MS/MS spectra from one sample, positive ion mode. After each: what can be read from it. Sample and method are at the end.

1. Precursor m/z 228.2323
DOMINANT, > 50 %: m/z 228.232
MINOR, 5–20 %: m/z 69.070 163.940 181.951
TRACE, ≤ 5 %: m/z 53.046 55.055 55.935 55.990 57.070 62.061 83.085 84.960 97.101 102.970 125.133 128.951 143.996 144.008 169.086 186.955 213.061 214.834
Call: C14H30NO+; most likely C14H29NO as [M+H]+. No structure assigned. Retention time: 2.5 min.

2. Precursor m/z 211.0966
DOMINANT, > 50 %: m/z 105.034 [C7H5O+] 149.060 [C9H9O2+]
MINOR, 5–20 %: m/z 150.064
TRACE, ≤ 5 %: m/z 106.037 168.077
Call: Tentatively 2-(2-Hydroxyethoxy)ethyl benzoate, O=C(OCCOCCO)c1ccccc1 (C11H14O4, [M+H]+). Class: Benzene and substituted derivatives. Retention time: 2.5 min.
Ranked candidates for C11H14O4 [M+H]+: 2-(2-Hydroxyethoxy)ethyl benzoate, O=C(OCCOCCO)c1ccccc1, p=0.68 | other, p=0.32

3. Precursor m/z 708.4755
DOMINANT, > 50 %: m/z 89.060 [C4H9O2+] 133.086 [C6H13O3+]
MINOR, 5–20 %: m/z 59.050 [C3H7O+] 87.044 [C4H7O2+] 101.060 [C5H9O2+] 103.076 [C5H11O2+] 147.102 [C7H15O3+] 177.113 [C8H17O4+] 191.128 [C9H19O4+]
TRACE, ≤ 5 %: m/z 73.029 131.070 131.107 447.349
Call: C32H70NO15+; most likely C32H66O15 as [M+NH4]+. No structure assigned. Retention time: 2.7 min.

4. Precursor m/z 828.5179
DOMINANT, > 50 %: m/z 89.060 [C4H9O2+] 133.086 [C6H13O3+]
MAJOR, 20–50 %: m/z 87.044 [C4H7O2+] 177.113 [C8H17O4+]
MINOR, 5–20 %: m/z 770.629
TRACE, ≤ 5 %: m/z 61.954 131.072 156.003 222.230 359.086 511.301 521.491 [C34H65O3+]
Call: Tentatively OCCOCCOCCOCCOCCOCCOCCOCCOCCOCCOCCOCCOCCOCCOCCOCCOCCOCCO (C36H74O19, [M+NH4]+). Retention time: 2.4 min.
Ranked candidates for C36H74O19 [M+NH4]+: OCCOCCOCCOCCOCCOCCOCCOCCOCCOCCOCCOCCOCCOCCOCCOCCOCCOCCO, p=0.69 | other, p=0.31

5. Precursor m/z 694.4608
DOMINANT, > 50 %: m/z 89.060 [C4H9O2+] 133.086 [C6H13O3+]
MINOR, 5–20 %: m/z 59.050 [C3H7O+] 87.044 [C4H7O2+] 101.060 [C5H9O2+] 103.075 [C5H11O2+] 131.070 [C6H11O3+] 177.113 [C8H17O4+]
TRACE, ≤ 5 %: m/z 147.102 191.128
Call: C31H68NO15+; most likely C31H64O15 as [M+NH4]+. No structure assigned. Class: Organooxygen compounds. Retention time: 2.6 min.

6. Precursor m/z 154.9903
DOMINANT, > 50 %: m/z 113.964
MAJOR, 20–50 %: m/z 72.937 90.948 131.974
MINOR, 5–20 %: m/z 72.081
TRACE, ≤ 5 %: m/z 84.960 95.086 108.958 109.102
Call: Likely inorganic or metal-containing ion. Retention time: 2.6 min.

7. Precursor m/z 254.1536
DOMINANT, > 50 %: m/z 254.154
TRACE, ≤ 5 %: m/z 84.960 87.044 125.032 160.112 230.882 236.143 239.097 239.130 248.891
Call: Tentatively Diphenylprolinol, OC(c1ccccc1)(c1ccccc1)C1CCCN1 (C17H19NO, [M+H]+). Retention time: 2.4 min.

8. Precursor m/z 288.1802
DOMINANT, > 50 %: m/z 100.076 [C5H10NO+] 123.117 [C9H15+]
MAJOR, 20–50 %: m/z 58.066 [C3H8N+] 72.081 [C4H10N+] 74.060 [C3H8NO+] 81.070 [C6H9+] 156.139 [C9H18NO+]
MINOR, 5–20 %: m/z 56.050 [C3H6N+] 115.039 [C5H7O3+]
TRACE, ≤ 5 %: m/z 67.055 83.073 95.086 [C7H11+] 101.079 124.120 133.049 [C5H9O4+] 138.128 184.170
Call: Likely COC(=O)CCC(=O)OC1CC(C)(C)N(O)C(C)(C)C1 (C14H25NO5, [M+H]+). Retention time: 2.4 min.
Ranked candidates for C14H25NO5 [M+H]+: COC(=O)CCC(=O)OC1CC(C)(C)N(O)C(C)(C)C1, p=0.73 | other, p=0.27

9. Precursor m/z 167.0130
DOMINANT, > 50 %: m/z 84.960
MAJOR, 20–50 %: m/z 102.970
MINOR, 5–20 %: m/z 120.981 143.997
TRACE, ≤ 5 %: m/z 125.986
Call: Reads as calcium adduct ion (CaC5H7N2O2+). Retention time: 2.5 min.

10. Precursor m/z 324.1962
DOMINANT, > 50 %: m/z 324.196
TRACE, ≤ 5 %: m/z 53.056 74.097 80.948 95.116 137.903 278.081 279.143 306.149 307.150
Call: Tentative composition C21H26NO2+. This scan alone may not settle the call. Retention time: 2.7 min.

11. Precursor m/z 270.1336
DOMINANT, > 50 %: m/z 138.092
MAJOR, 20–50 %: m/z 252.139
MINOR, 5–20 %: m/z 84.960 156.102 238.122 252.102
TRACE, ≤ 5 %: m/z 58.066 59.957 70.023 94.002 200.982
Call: Losses from the precursor: C5H8O4 to 138.092. Low-mass fragments fit 156.102 C8H14NO2+. No confident formula. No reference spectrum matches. Retention time: 2.4 min.

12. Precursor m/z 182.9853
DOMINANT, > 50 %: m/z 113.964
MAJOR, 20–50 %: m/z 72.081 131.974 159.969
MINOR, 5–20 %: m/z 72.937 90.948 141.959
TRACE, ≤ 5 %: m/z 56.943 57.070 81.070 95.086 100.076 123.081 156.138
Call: Reads as iron adduct ion (FeC5H7N2O2+). Retention time: 2.7 min.

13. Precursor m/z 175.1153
DOMINANT, > 50 %: m/z 175.115 [C9H19OS+ precursor]
MAJOR, 20–50 %: m/z 69.070 [C5H9+] 77.006 [C2H5OS+] 151.938
MINOR, 5–20 %: m/z 55.055 [C4H7+] 57.070 [C4H9+] 74.931 83.086 [C6H11+] 87.044 91.021 [C3H7OS+] 92.900 93.037 [C3H9OS+] 125.002 133.927 133.968
TRACE, ≤ 5 %: m/z 92.949 97.008 97.101 [C7H13+] 106.992 134.013 151.979 158.003
Call: Tentative composition C9H19OS+. Retention time: 2.6 min.
Ranked candidates for C9H18OS [M+H]+: CCCCCCCCC=S=O (in silico), p=0.13 | other, p=0.87

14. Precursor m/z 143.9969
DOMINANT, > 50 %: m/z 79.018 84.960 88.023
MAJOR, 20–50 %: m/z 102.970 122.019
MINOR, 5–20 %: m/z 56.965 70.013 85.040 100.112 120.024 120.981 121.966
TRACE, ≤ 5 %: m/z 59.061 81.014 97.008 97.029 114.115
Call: Low-mass fragments fit 79.018 C5H3O+. No confident formula. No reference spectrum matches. Retention time: 2.4 min.

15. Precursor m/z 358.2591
DOMINANT, > 50 %: m/z 102.091 [C5H12NO+]
MAJOR, 20–50 %: m/z 358.260 [C19H36NO5+ precursor]
MINOR, 5–20 %: m/z 62.060 [C2H8NO+] 81.070 [C6H9+] 123.117 [C9H15+]
TRACE, ≤ 5 %: m/z 84.081 101.023 [C4H5O3+] 103.095 128.107 [C7H14NO+]
Call: Tentative composition C19H36NO5+. Retention time: 2.6 min.
Ranked candidates for C19H35NO5 [M+H]+: CCCCOC(=O)CCC(=O)OC1CC(C)(C)N(CCO)C(C)(C)C1 (in silico), p=0.12 | other, p=0.88

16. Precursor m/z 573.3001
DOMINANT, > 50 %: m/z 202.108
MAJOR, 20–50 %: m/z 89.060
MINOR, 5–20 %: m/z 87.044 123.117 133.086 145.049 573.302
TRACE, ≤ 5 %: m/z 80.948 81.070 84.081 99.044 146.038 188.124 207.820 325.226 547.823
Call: Low-mass fragments fit 123.117 C9H15+, 89.060 C4H9O2+, 87.044 C4H7O2+. No confident formula. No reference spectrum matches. Retention time: 2.6 min.

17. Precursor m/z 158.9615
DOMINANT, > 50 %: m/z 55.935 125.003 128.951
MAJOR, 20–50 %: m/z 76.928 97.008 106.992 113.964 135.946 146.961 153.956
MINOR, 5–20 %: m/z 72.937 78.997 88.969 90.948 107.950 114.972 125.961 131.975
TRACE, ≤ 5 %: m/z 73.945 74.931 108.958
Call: Likely inorganic or metal-containing ion. Retention time: 2.5 min.

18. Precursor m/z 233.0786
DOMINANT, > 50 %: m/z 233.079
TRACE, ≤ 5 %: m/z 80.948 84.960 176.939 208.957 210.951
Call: Composition C11H14NaO4+; not identified further. This scan alone may not settle the call. Retention time: 2.5 min.

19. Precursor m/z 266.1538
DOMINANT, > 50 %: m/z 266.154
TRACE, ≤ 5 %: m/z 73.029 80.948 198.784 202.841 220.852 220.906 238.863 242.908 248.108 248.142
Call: Tentative composition C18H20NO+. This scan alone may not settle the call. Retention time: 2.5 min.

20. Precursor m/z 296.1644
DOMINANT, > 50 %: m/z 296.164 [C19H22NO2+ precursor]
MAJOR, 20–50 %: m/z 133.065 [C9H9O+]
MINOR, 5–20 %: m/z 232.929 250.940 278.154 [C19H20NO+]
TRACE, ≤ 5 %: m/z 81.070 102.092 123.117 [C9H15+] 137.060 140.143 143.094 202.106 204.934 214.918 222.944 251.109 264.138 278.126
Call: C19H22NO2+; most likely C19H21NO2 as [M+H]+. No structure assigned. Retention time: 2.6 min.

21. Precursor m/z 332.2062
DOMINANT, > 50 %: m/z 142.123 [C8H16NO+] 332.207 [C16H30NO6+ precursor]
MAJOR, 20–50 %: m/z 100.076 [C5H10NO+] 159.065 [C7H11O4+] 174.149 [C9H20NO2+]
MINOR, 5–20 %: m/z 115.039 [C5H7O3+] 210.186 [C13H24NO+] 232.119 [C10H18NO5+]
TRACE, ≤ 5 %: m/z 74.060 81.070 99.044 123.117 [C9H15+] 143.127 192.087 [C7H14NO5+] 227.213
Call: Tentative composition C16H30NO6+. Retention time: 2.6 min.

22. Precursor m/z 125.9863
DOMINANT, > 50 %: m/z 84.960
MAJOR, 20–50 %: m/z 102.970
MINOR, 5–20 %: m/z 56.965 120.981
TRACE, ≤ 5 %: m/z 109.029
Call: Reads as calcium adduct ion (CaC3H4NO2+). Retention time: 2.4 min.

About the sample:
Source given for the study: environmental samples
MS platform: Q Exactive
Preparation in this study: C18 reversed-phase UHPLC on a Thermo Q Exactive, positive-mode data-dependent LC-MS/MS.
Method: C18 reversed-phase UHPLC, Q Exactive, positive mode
Study: EMP 500 Metabolomics
